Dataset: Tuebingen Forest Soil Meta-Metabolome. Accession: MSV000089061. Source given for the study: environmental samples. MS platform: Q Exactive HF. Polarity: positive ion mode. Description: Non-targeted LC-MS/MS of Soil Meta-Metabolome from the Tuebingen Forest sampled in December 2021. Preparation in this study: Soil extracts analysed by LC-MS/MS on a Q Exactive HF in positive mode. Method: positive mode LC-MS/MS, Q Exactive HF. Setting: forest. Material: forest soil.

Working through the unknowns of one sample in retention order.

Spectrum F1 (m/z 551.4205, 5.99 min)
74.0970,12 [C4H12N+]  81.0704,9 [C6H9+]
95.0859,18 [C7H11+]  107.0860,9 [C8H11+]
109.1013,12 [C8H13+]  119.0856,11 [C9H11+]
121.1013,11  135.1168,9
161.1325,13  193.1592,9 [C13H21O+]
227.1791,15 [C17H23+]  241.1953,9 [C18H25+]
419.3301,16 [C30H43O+]  551.4221,100 [precursor]
Likely formula C35H54N2O3 ([M+H]+, ion C35H55N2O3+).

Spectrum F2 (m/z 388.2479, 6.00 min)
60.0451,64 [C2H6NO+]  74.0970,67 [C4H12N+]
81.0704,32 [C6H9+]  95.0860,38 [C7H11+]
107.0859,46 [C8H11+]  109.1015,32 [C8H13+]
121.1014,36  133.1012,31
251.1794,100 [C19H23+]  253.1951,36 [C19H25+]
269.1896,42 [C19H25O+]  329.2113,36 [C21H29O3+ loss of C2H5NO]
343.1881,52  388.2441,34 [precursor]
Ion formula probably C23H34NO4+.

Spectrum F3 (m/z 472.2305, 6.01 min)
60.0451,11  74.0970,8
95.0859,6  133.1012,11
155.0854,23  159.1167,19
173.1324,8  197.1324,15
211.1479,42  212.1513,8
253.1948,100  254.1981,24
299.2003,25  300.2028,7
Fragments with one fitting formula: 155.0854 C12H11+, 95.0859 C7H11+.

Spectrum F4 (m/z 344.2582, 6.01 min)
58.0658,14 [C3H8N+]  60.0451,30 [C2H6NO+]
81.0704,11 [C6H9+]  107.0858,12 [C8H11+]
123.1170,21  133.0649,12 [C9H9O+]
133.1012,12  147.0804,23 [C10H11O+]
171.0805,13 [C12H11O+]  227.1429,100 [C16H19O+]
228.1464,17  267.2102,15 [C20H27+ loss of C2H7NO2]
285.2206,39 [C20H29O+ loss of C2H5NO]  344.2578,86 [precursor]
Likely formula C22H33NO2 ([M+H]+, ion C22H34NO2+).

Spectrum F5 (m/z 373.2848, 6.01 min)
60.0451,15 [C2H6NO+]  70.0657,14 [C4H8N+]
131.0856,15  133.1012,16
159.1168,15  173.1324,100
174.1359,14  185.1324,15
253.1949,25 [C19H25+]  254.1983,14
255.2104,27 [C19H27+]  271.2054,17 [C19H27O+]
314.2835,58 [C22H36N+ loss of CHNO2]  315.2871,17
Ion formula probably C23H37N2O2+. Another ion of the same compound would help confirm this.

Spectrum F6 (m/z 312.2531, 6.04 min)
60.0451,30 [C2H6NO+]  95.0859,33 [C7H11+]
107.0858,31 [C8H11+]  109.1015,100 [C8H13+]
121.1013,35  131.0856,65
133.1012,42  147.1168,30
159.1168,31  171.1168,50
173.1325,48  197.1324,26
253.1949,64  287.2003,31
Ion formula probably C18H34NO3+.

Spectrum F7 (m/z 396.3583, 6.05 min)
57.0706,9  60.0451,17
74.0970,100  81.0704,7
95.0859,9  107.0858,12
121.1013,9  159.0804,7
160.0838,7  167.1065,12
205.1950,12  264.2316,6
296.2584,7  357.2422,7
Fragments with one fitting formula: 107.0858 C8H11+, 95.0859 C7H11+, 81.0704 C6H9+.

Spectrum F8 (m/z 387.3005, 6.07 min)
60.0450,19 [C2H6NO+]  109.1014,15 [C8H13+]
121.1012,13  145.1012,12
173.1324,51  180.1382,19 [C11H18NO+]
185.1323,20  187.1481,13 [C14H19+]
199.1480,18 [C15H19+]  213.1636,36 [C16H21+]
269.2258,100 [C20H29+]  270.2291,24
328.2628,43 [C22H34NO+ loss of C2H5NO]  387.3003,49 [precursor]
Ion formula probably C24H39N2O2+. Another ion of the same compound would help confirm this.

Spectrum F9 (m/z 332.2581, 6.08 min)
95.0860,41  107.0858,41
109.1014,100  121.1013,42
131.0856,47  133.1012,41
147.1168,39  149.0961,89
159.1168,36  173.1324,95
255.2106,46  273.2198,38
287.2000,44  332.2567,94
Formula candidates: C21H34NO2+ 0.84. Top candidate: [M+H]+ of C21H33NO2. If C21H34NO2+: assigned ions: 287.2000 C19H27O2+, 255.2106 C19H27+, 149.0961 C10H13O+, 109.1014 C8H13+, 107.0858 C8H11+, 95.0860 C7H11+. Mass differences fit C2H7N to 287.2000.

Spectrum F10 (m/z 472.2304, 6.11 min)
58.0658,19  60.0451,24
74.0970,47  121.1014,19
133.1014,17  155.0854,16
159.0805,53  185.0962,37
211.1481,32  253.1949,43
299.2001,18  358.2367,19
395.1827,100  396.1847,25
Fragments with one fitting formula: 155.0854 C12H11+.

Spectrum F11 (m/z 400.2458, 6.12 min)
59.0610,9  60.0451,15 [C2H6NO+]
74.0970,43 [C4H12N+]  107.0858,9 [C8H11+]
109.1014,12 [C8H13+]  111.0919,30
121.1013,10  123.1169,21
133.1012,12  147.1165,11
175.1478,9 [C13H19+]  284.2008,58 [C19H26NO+]
285.2025,10  400.2457,100 [precursor]
Ion formula probably C22H35NNaO4+. Another ion of the same compound would help confirm this.

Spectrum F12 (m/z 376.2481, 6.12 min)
60.0450,15 [C2H6NO+]  84.0812,20 [C5H10N+]
107.0858,14 [C8H11+]  109.1014,43 [C8H13+]
123.1169,13  126.0913,14 [C7H12NO+]
149.0961,23 [C10H13O+]  197.1324,15 [C15H17+]
215.1429,20 [C15H19O+]  253.1948,29 [C19H25+]
271.2052,43 [C19H27O+]  299.2002,15 [C20H27O2+ loss of C2H7NO2]
317.2104,100  318.2132,23
Ion formula C22H34NO4+; adduct and structure open. Likely class: Prenol lipids.

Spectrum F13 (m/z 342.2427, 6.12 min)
60.0450,73 [C2H6NO+]  83.0860,29 [C6H11+]
95.0859,53 [C7H11+]  123.1169,31
133.1011,41  159.1167,28
161.0960,29 [C11H13O+]  171.0803,35 [C12H11O+]
213.1272,61 [C15H17O+]  241.1583,56 [C17H21O+]
267.2101,43 [C20H27+ loss of C2H5NO2]  283.2049,100
285.2200,75  342.2417,37 [precursor]
Ion formula probably C22H32NO2+.
Ranked candidates for C22H31NO2 [M+H]+: CC(=O)C1C(C#N)CC2C3CC=C4CC(O)CCC4(C)C3CCC21C: 0.13 | something else: 0.87

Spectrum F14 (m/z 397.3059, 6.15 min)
74.0970,42 [C4H12N+]  81.0704,13 [C6H9+]
82.0268,16  95.0860,15 [C7H11+]
121.1012,12  140.1069,30 [C8H14NO+]
142.1590,37 [C9H20N+]  158.1174,12 [C8H16NO2+]
261.2207,29 [C18H29O+]  278.2476,29 [C18H32NO+]
296.2581,100 [C18H34NO2+]  297.2615,21
341.2475,12  397.3050,19 [precursor]
Ion formula probably C22H41N2O4+.

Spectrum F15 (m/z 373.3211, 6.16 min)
60.0451,39 [C2H6NO+]  70.0657,35 [C4H8N+]
121.1013,25  133.1012,17
147.1167,18  173.1324,16
211.1480,28  253.1948,35
262.2527,15 [C18H32N+]  271.2053,100 [C19H27O+]
299.2003,17  314.2838,32 [C22H36N+ loss of C2H5NO]
317.2107,53  373.3211,60 [precursor]
Likely formula C24H40N2O ([M+H]+, ion C24H41N2O+). A better scan would help confirm this.

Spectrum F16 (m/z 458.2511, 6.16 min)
60.0450,100 [C2H6NO+]  74.0970,23 [C4H12N+]
83.0860,16 [C6H11+]  129.0910,35 [C7H13O2+]
169.1010,18 [C13H13+]  173.1324,13
199.1480,35 [C15H19+]  211.1479,45 [C16H19+]
225.1635,31 [C17H21+]  267.2104,88 [C20H27+]
268.2137,24  325.1411,18 [C18H22NaO4+]
381.2033,15 [C22H30NaO4+ loss of C2H7NO2]  458.2498,15 [precursor]
Ion formula probably C24H37NNaO6+. Another ion of the same compound would help confirm this.

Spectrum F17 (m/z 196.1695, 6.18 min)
60.0451,39 [C2H6NO+]  74.0970,9 [C4H12N+]
81.0704,100 [C6H9+]  82.0737,7
95.0859,15 [C7H11+]  137.1324,73 [C10H17+ loss of C2H5NO]
138.1358,9  143.0855,28
154.1589,47 [C10H20N+ loss of C2H2O]  155.0853,5
155.1624,6  157.1012,24
182.1089,5  196.1695,46 [precursor]
Likely formula C12H21NO ([M+H]+, ion C12H22NO+).

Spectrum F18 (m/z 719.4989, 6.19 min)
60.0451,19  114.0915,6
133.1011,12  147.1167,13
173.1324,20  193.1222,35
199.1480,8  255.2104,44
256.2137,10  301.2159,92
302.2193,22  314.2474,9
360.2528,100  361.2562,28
Possibly a dimer of the ion at 360.2528. Fragments with one fitting formula: 114.0915 C6H12NO+.

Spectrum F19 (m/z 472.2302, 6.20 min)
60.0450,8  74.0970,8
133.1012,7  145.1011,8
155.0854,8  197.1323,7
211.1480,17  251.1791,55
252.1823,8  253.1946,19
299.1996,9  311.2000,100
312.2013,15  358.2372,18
Formula candidates: C24H35NNaO7+ 0.19. Fragments with one fitting formula: 155.0854 C12H11+.

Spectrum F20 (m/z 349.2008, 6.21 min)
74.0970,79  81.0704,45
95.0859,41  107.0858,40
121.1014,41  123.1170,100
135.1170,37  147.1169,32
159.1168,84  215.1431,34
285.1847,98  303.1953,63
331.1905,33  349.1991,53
Mass differences fit H2O to 331.1905, CH2O2 to 303.1953, CH2O2 + H2O to 285.1847. Fragments with one fitting formula: 107.0858 C8H11+, 95.0859 C7H11+, 81.0704 C6H9+.

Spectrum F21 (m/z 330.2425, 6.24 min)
70.0657,25 [C4H8N+]  95.0859,28 [C7H11+]
109.1015,40 [C8H13+]  121.1013,20
133.1013,21  147.0804,46 [C10H11O+]
147.1167,32  149.0961,48 [C10H13O+]
159.1167,20  189.1274,49 [C13H17O+]
215.1431,19 [C15H19O+]  271.2053,100 [C19H27O+ loss of C2H5NO]
272.2085,25  330.2418,29 [precursor]
Ion formula probably C21H32NO2+.

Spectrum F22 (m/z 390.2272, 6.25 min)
60.0451,48 [C2H6NO+]  74.0970,89 [C4H12N+]
81.0704,28 [C6H9+]  95.0859,36 [C7H11+]
107.0859,41 [C8H11+]  109.1015,41 [C8H13+]
119.0858,28 [C9H11+]  121.1013,27
133.1013,27  145.1012,40
159.1169,27  251.1796,28 [C19H23+]
253.1944,31 [C19H25+]  297.1844,100 [C20H25O2+ loss of C2H7NO3]
Ion formula probably C22H32NO5+.

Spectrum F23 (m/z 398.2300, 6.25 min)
60.0450,13 [C2H6NO+]  74.0970,73 [C4H12N+]
81.0704,11 [C6H9+]  86.0605,13 [C4H8NO+]
93.0703,11 [C7H9+]  107.0858,20 [C8H11+]
121.1012,15  123.1170,10
151.0751,17 [C9H11O2+]  167.1064,20 [C10H15O2+]
299.1639,16 [C19H23O3+ loss of C3H10NNaO]  317.1742,10 [C19H25O4+ loss of C3H8NNa]
341.2572,23  398.2292,100 [precursor]
Ion formula probably C22H33NNaO4+. Another ion of the same compound would help confirm this.

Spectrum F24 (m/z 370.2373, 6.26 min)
58.0658,33 [C3H8N+]  60.0450,42 [C2H6NO+]
70.0657,22 [C4H8N+]  145.1011,26
147.1167,51  197.1324,46 [C15H17+]
215.1793,59 [C16H23+]  251.1790,37 [C19H23+]
253.1947,42 [C19H25+]  255.2104,100 [C19H27+]
274.2162,24 [C18H28NO+ loss of C5H4O2]  311.2000,24 [C21H27O2+ loss of C2H5NO]
329.2104,21  370.2369,43 [precursor]
Ion formula probably C23H32NO3+.

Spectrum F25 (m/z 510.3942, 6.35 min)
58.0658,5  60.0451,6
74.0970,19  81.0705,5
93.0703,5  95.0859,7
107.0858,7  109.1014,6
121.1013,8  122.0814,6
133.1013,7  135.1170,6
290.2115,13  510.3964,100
Fragments with one fitting formula: 122.0814 C4H12NO3+, 109.1014 C8H13+, 107.0858 C8H11+, 95.0859 C7H11+, 93.0703 C7H9+.

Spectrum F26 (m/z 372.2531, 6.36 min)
95.0859,13 [C7H11+]  109.1014,42 [C8H13+]
131.0856,47  147.1167,49
157.1011,23  171.1167,100
172.1201,15  183.1167,17 [C14H15+]
197.1324,13 [C15H17+]  253.1947,100 [C19H25+]
254.1982,23  313.2157,54 [C21H29O2+ loss of C2H5NO]
314.2192,14  372.2530,18 [precursor]
Ion formula probably C23H34NO3+.

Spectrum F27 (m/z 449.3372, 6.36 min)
57.0706,6 [C4H9+]  60.0451,6 [C2H6NO+]
74.0970,58 [C4H12N+]  95.0860,6 [C7H11+]
109.1014,20 [C8H13+]  123.1170,17
131.0857,7  133.1012,38
147.1168,11  151.0614,100
159.1167,7  173.1324,21
255.2105,9 [C19H27+]  301.2161,31 [C20H29O2+]
Ion formula probably C26H45N2O4+. Another ion of the same compound would help confirm this.

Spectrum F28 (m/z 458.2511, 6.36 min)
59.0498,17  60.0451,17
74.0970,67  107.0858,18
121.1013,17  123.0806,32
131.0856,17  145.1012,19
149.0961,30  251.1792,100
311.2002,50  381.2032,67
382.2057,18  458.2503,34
Fragments with one fitting formula: 149.0961 C10H13O+, 123.0806 C8H11O+, 107.0858 C8H11+.

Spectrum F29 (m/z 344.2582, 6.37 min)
60.0451,41 [C2H6NO+]  109.1014,23 [C8H13+]
123.1169,51  133.1012,39
147.0804,24 [C10H11O+]  147.1167,27
149.1325,26  159.1167,23
173.1324,22  257.2259,58 [C19H29+ loss of C3H5NO2]
285.2203,100  286.2235,25
287.2363,44 [C20H31O+ loss of C2H3NO]  344.2587,50 [precursor]
Likely formula C22H33NO2 ([M+H]+, ion C22H34NO2+).
